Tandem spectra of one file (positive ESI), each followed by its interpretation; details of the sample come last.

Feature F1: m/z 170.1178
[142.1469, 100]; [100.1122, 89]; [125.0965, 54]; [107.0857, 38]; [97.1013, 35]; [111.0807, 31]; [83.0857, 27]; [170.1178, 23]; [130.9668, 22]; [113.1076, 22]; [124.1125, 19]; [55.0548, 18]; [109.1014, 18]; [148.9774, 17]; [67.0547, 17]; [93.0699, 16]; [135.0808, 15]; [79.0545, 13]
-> Ion C9H16NO2+, likely [M+H]+ of C9H15NO2; structure open. Retention time: 2.5 min.
Annotated peaks: 55.0548 C4H7+ (C5H9NO2 lost); 67.0547 C5H7+ (C4H9NO2 lost); 79.0545 C6H7+ (C3H9NO2 lost); 83.0857 C6H11+ (C3H5NO2 lost); 93.0699 C7H9+ (C2H7NO2 lost); 97.1013 C7H13+ (C2H3NO2 lost); 100.1122 C6H14N+ (C3H2O2 lost); 107.0857 C8H11+ (CH5NO2 lost); 109.1014 C8H13+ (CH3NO2 lost); 111.0807 C7H11O+ (C2H5NO lost); 124.1125 C8H14N+ (CH2O2 lost); 125.0965 C8H13O+ (CH3NO lost); 135.0808 C9H11O+ (H2O + NH3 lost); 170.1178 C9H16NO2+ precursor

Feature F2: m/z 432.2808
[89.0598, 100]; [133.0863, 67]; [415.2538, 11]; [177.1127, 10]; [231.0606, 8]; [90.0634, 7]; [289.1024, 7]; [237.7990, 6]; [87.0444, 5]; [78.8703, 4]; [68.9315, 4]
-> Likely Nonaethylene glycol, OCCOCCOCCOCCOCCOCCOCCOCCOCCO (C18H38O10, [M+NH4]+). Likely class: Organooxygen compounds. Retention time: 2.5 min.
Annotated peaks: 87.0444 C4H7O2+; 89.0598 C4H9O2+ (piece *CCOCCO); 133.0863 C6H13O3+ (piece *CCOCCOCCO); 177.1127 C8H17O4+ (piece *CCOCCOCCOCCO); 415.2538 C18H39O10+ (NH3 lost)
Chance of each structure for C18H38O10 [M+NH4]+: Nonaethylene glycol, OCCOCCOCCOCCOCCOCCOCCOCCOCCO: 0.86; not listed: 0.14

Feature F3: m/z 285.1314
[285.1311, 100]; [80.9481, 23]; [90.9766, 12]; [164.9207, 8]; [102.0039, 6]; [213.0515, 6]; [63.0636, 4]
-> Ion formula probably C12H22NaO6+. Another ion of the same compound would help confirm this. Retention time: 2.5 min.

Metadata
Sample origin: Homo sapiens
Instrument: Q Exactive
Study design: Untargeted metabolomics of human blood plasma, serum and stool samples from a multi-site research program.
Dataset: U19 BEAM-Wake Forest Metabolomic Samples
Tags: Serum, Plasma, Fecal
